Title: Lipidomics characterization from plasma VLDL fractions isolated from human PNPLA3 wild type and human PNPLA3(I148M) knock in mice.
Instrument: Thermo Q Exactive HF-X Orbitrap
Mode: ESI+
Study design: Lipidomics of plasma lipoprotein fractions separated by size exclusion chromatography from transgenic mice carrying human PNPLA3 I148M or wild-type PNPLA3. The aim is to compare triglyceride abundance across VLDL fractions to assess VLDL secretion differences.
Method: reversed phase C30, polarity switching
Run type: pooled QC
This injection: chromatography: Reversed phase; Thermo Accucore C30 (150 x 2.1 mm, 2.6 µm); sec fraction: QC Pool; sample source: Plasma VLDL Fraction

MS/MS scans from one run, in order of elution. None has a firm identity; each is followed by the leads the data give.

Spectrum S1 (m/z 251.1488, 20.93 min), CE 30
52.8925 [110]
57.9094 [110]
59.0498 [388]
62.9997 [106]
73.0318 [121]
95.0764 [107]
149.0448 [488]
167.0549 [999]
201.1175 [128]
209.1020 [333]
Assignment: Likely siloxane background ion.

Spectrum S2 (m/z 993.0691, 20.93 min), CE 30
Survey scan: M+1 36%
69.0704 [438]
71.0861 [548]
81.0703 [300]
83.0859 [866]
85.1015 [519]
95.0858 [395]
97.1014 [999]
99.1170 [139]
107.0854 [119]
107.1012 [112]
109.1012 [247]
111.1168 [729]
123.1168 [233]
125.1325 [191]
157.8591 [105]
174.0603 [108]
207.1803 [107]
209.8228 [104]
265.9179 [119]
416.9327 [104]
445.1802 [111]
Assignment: Small ions: 125.1325 C9H17+, 123.1168 C9H15+, 111.1168 C8H15+, 109.1012 C8H13+, 107.0854 C8H11+, 99.1170 C7H15+, 97.1014 C7H13+, 95.0858 C7H11+, 85.1015 C6H13+, 83.0859 C6H11+, 81.0703 C6H9+, 71.0861 C5H11+, 69.0704 C5H9+.

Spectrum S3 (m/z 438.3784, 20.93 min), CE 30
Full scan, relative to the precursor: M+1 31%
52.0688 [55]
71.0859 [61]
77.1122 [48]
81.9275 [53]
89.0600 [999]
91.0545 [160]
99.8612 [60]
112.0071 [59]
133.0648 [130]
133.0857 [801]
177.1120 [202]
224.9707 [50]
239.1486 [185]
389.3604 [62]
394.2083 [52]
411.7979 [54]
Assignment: [M+NH4]+ of C23H48O6; a weak lead is 2-[2-[2-[2-(2-tridecoxyethoxy)ethoxy]ethoxy]ethoxy]ethanol, CCCCCCCCCCCCCOCCOCCOCCOCCOCCO or something close to it. Class: Organooxygen compounds.
Peaks: m/z 239.1486 C10H23O6+ | m/z 133.0648 C9H9O+ | m/z 91.0545 C7H7+ | m/z 71.0859 C5H11+
Ranked candidates for C23H48O6 [M+NH4]+: 2-[2-[2-[2-(2-tridecoxyethoxy)ethoxy]ethoxy]ethoxy]ethanol, CCCCCCCCCCCCCOCCOCCOCCOCCOCCO (25%) | something else (75%)

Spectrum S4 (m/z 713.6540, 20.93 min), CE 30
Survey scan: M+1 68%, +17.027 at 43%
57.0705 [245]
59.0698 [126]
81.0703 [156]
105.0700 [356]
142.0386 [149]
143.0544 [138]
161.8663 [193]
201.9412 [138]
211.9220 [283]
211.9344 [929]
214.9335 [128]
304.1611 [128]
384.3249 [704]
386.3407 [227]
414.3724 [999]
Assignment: Small ions: 105.0700 C8H9+, 81.0703 C6H9+.

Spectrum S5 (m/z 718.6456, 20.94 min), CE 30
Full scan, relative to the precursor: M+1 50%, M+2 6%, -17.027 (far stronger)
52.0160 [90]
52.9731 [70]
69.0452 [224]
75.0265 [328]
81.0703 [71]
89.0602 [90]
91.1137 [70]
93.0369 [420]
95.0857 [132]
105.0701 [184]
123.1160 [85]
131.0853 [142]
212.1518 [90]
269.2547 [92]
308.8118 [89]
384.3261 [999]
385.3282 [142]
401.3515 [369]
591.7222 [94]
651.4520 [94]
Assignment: Small ions: 131.0853 C10H11+, 105.0701 C8H9+, 95.0857 C7H11+, 89.0602 C4H9O2+, 81.0703 C6H9+, 69.0452 C3H5N2+.

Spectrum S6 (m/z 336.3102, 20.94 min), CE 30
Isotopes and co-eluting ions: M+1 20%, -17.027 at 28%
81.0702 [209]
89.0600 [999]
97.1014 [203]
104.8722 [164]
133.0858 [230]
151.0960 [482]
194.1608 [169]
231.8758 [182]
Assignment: [M+NH4]+ of C18H38O4; a weak lead is Triethylene Glycol Monododecyl Ether, CCCCCCCCCCCCOCCOCCOCCO or something close to it.
Peaks: m/z 151.0960 C6H15O4+ | m/z 97.1014 C7H13+ | m/z 81.0702 C6H9+
Ranked candidates for C18H38O4 [M+NH4]+: Triethylene Glycol Monododecyl Ether, CCCCCCCCCCCCOCCOCCOCCO (51%) | something else (49%)

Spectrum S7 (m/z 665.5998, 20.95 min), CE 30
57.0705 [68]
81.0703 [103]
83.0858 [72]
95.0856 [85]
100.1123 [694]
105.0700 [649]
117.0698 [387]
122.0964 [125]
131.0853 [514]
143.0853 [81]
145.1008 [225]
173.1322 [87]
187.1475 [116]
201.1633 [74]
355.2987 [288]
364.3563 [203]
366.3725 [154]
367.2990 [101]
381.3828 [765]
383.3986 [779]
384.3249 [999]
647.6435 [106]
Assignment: Small ions: 173.1322 C13H17+, 143.0853 C11H11+, 131.0853 C10H11+, 122.0964 C8H12N+, 117.0698 C9H9+, 105.0700 C8H9+, 100.1123 C6H14N+, 95.0856 C7H11+, 83.0858 C6H11+, 81.0703 C6H9+. The spectrum may be mixed.

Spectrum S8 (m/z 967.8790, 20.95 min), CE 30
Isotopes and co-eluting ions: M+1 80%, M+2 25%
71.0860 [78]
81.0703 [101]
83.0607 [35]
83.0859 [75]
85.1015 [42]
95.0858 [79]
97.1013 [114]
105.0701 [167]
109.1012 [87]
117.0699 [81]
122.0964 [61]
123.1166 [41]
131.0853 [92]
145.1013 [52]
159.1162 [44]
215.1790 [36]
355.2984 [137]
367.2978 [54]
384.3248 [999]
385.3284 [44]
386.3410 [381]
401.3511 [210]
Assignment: Small ions: 145.1013 C11H13+, 131.0853 C10H11+, 122.0964 C8H12N+, 117.0699 C9H9+, 109.1012 C8H13+, 105.0701 C8H9+, 97.1013 C7H13+, 95.0858 C7H11+, 83.0859 C6H11+, 81.0703 C6H9+, 71.0860 C5H11+.

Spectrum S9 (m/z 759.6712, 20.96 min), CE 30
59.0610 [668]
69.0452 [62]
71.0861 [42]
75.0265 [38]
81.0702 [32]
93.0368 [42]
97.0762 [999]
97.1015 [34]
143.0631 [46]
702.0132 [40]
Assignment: Small ions: 97.0762 C5H9N2+, 69.0452 C3H5N2+. The spectrum may be mixed.

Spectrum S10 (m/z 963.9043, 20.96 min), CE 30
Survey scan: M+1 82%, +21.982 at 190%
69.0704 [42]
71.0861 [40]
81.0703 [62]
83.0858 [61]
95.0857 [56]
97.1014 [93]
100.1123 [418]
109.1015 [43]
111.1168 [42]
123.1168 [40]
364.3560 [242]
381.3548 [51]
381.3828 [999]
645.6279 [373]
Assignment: Small ions: 100.1123 C6H14N+, 97.1014 C7H13+, 95.0857 C7H11+, 83.0858 C6H11+, 81.0703 C6H9+.

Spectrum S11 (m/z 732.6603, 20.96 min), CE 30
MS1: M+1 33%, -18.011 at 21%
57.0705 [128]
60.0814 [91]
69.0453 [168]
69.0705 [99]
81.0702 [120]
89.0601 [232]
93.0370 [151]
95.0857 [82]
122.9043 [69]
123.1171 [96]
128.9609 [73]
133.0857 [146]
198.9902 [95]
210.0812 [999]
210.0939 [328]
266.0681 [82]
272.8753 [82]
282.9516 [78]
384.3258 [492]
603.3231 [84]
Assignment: Small ions: 133.0857 C6H13O3+, 123.1171 C9H15+, 95.0857 C7H11+, 89.0601 C4H9O2+, 81.0702 C6H9+, 69.0453 C3H5N2+.

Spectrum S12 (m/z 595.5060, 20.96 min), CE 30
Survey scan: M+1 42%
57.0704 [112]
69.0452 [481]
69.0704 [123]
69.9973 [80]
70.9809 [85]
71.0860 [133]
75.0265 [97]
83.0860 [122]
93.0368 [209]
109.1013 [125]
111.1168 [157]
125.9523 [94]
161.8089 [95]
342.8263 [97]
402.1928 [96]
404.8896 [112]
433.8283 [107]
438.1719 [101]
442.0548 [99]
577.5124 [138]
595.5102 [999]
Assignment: Small ions: 111.1168 C8H15+, 109.1013 C8H13+, 83.0860 C6H11+, 71.0860 C5H11+, 69.0704 C5H9+, 69.0452 C3H5N2+, 57.0704 C4H9+.

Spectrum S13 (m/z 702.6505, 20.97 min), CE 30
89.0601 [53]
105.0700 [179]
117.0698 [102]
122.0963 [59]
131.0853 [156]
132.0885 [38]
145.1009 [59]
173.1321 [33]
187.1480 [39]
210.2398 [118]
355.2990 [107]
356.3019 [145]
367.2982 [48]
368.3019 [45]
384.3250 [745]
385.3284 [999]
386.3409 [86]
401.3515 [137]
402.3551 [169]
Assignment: Small ions: 145.1009 C11H13+, 131.0853 C10H11+, 122.0963 C8H12N+, 117.0698 C9H9+, 105.0700 C8H9+, 89.0601 C4H9O2+. The spectrum may be mixed.

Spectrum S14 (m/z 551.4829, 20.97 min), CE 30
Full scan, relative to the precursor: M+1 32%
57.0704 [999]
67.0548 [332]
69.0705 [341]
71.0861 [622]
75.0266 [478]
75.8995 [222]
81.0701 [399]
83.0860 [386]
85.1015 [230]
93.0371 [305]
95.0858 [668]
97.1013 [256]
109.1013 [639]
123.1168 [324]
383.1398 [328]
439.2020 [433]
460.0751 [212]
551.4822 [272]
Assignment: Small ions: 123.1168 C9H15+, 109.1013 C8H13+, 97.1013 C7H13+, 95.0858 C7H11+, 85.1015 C6H13+, 83.0860 C6H11+, 81.0701 C6H9+, 71.0861 C5H11+, 67.0548 C5H7+, 57.0704 C4H9+. Candidate ion formulas, none certain: C38H63O2+ 0.32.

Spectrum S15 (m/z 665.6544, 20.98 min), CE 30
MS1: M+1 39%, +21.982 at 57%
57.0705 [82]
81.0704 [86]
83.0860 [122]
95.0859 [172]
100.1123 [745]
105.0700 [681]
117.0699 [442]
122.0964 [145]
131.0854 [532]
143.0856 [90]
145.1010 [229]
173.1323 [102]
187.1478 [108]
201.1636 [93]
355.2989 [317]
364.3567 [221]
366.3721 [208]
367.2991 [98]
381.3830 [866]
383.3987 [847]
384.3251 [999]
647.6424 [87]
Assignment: Ion C42H85N2O3+, likely [M+H]+ of C42H84N2O3; structure open.
Peaks: m/z 364.3567 C24H46NO+ | m/z 355.2989 C25H39O+ | m/z 201.1636 C15H21+ | m/z 187.1478 C14H19+ | m/z 173.1323 C13H17+ | m/z 145.1010 C11H13+ | m/z 143.0856 C11H11+ | m/z 131.0854 C10H11+ | m/z 122.0964 C8H12N+ | m/z 117.0699 C9H9+ | m/z 105.0700 C8H9+ | m/z 100.1123 C6H14N+ | m/z 95.0859 C7H11+ | m/z 83.0860 C6H11+ | m/z 81.0704 C6H9+ | m/z 57.0705 C4H9+
Ranked candidates for C42H84N2O3 [M+H]+: CCCCCCCCCCCCCCCCCC(=O)NCCCCCCNC(=O)CCCCCCCCCCC(O)CCCCCC (in silico) (11%) | something else (89%)

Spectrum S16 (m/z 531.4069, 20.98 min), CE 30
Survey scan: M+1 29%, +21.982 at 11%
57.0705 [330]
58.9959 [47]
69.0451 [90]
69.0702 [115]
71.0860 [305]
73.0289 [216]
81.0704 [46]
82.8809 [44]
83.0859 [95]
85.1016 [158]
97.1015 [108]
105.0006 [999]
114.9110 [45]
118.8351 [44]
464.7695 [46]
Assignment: Likely CCCCCCCCCCCCOC(=O)CCSCCC(=O)OCCCCCCC(O)CCCCC or a close isomer (C30H58O5S, [M+H]+).
Peaks: m/z 105.0006 C3H5O2S+ | m/z 97.1015 C7H13+ | m/z 85.1016 C6H13+ | m/z 83.0859 C6H11+ | m/z 81.0704 C6H9+ | m/z 73.0289 C3H5O2+ | m/z 71.0860 C5H11+ | m/z 69.0702 C5H9+ | m/z 58.9959 C2H3S+ | m/z 57.0705 C4H9+
Ranked candidates for C30H58O5S [M+H]+: Didodecyl 3,3'-sulphinylbispropionate, CCCCCCCCCCCCOC(=O)CC[S+]([O-])CCC(=O)OCCCCCCCCCCCC (30%) | CCCCCCCCCCCCOC(=O)CCSCCC(=O)OCCCCCCC(O)CCCCC (5%) | CCCCCCCCCCCCOC(=O)CCSCC(O)C(=O)OCCCCCCCCCCCC (4%) | CC(C)CCCCCCCCCOC(=O)CC[S+]([O-])CCC(=O)OCCCCCCCCCC(C)C (in silico) (3%) | CCCCCCCCCCCCOC(=O)CCSCCC(=O)OCCCCCCCCCCCCO (in silico) (3%) | something else (55%)

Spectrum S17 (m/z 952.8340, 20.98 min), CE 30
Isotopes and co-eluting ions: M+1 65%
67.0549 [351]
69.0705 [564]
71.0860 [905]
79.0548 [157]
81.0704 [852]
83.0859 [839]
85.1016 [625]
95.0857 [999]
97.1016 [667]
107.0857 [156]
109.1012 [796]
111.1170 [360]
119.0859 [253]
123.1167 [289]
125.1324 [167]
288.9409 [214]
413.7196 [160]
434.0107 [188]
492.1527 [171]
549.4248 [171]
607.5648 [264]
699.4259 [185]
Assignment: Small ions: 125.1324 C9H17+, 123.1167 C9H15+, 119.0859 C9H11+, 111.1170 C8H15+, 109.1012 C8H13+, 107.0857 C8H11+, 97.1016 C7H13+, 95.0857 C7H11+, 85.1016 C6H13+, 83.0859 C6H11+, 81.0704 C6H9+, 79.0548 C6H7+, 71.0860 C5H11+. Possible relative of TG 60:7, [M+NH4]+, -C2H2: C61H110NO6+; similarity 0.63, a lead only.

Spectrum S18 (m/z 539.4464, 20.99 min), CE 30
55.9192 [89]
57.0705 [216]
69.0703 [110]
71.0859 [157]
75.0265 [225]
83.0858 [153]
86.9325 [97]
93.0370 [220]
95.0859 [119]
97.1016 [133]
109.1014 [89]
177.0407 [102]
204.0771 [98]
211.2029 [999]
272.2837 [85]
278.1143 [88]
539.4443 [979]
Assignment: Small ions: 109.1014 C8H13+, 97.1016 C7H13+, 95.0859 C7H11+, 83.0858 C6H11+, 71.0859 C5H11+, 69.0703 C5H9+.

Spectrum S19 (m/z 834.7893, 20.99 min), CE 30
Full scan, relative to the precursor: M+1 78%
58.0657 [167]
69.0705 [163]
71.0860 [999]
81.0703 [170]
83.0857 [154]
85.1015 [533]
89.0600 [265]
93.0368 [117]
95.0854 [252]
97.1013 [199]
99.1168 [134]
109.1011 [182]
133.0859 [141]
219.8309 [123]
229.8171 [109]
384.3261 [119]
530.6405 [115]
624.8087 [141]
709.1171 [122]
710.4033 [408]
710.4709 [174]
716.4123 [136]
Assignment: Ion formula probably C53H104NO5+.
Peaks: m/z 384.3261 C26H42NO+ | m/z 109.1011 C8H13+ | m/z 99.1168 C7H15+ | m/z 97.1013 C7H13+ | m/z 95.0854 C7H11+ | m/z 85.1015 C6H13+ | m/z 83.0857 C6H11+ | m/z 81.0703 C6H9+ | m/z 71.0860 C5H11+ | m/z 69.0705 C5H9+

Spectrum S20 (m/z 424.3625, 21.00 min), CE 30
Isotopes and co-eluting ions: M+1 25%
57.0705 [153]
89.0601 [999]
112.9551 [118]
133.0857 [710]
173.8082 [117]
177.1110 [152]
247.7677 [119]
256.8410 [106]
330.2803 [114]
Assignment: [M+NH4]+ of C22H46O6; a weak lead is Laureth-5, CCCCCCCCCCCCOCCOCCOCCOCCOCCO or something close to it.
Peaks: m/z 57.0705 C4H9+
Ranked candidates for C22H46O6 [M+NH4]+: Laureth-5, CCCCCCCCCCCCOCCOCCOCCOCCOCCO (18%) | something else (82%)

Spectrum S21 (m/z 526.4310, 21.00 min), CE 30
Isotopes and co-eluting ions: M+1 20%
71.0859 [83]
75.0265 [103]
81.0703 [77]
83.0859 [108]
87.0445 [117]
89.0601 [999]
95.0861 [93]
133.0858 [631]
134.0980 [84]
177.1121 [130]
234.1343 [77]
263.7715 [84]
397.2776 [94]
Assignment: Ion formula probably C27H60NO8+.
Peaks: m/z 234.1343 C10H20NO5+ | m/z 95.0861 C7H11+ | m/z 87.0445 C4H7O2+ | m/z 83.0859 C6H11+ | m/z 81.0703 C6H9+ | m/z 71.0859 C5H11+
Ranked candidates for C27H56O8 [M+NH4]+: CCCCCCCCCCCCCOCCOCCOCCOCCOCCOCCOCCO (12%) | CC(C)CCCCCCCCCCOCCOCCOCCOCCOCCOCCOCCO (3%) | CCCCCCCCCCCC(C)OCCOCCOCCOCCOCCOCCOCCO (in silico) (3%) | something else (82%)

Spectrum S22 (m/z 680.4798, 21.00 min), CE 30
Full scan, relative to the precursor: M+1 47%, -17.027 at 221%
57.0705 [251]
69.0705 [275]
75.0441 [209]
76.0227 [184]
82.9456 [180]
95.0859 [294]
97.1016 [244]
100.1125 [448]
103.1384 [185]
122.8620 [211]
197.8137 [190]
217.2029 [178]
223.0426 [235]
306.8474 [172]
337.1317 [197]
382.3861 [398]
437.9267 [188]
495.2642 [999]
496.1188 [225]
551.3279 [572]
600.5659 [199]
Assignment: Ion formula probably C42H67NO4P+. This ion alone may not settle the call.
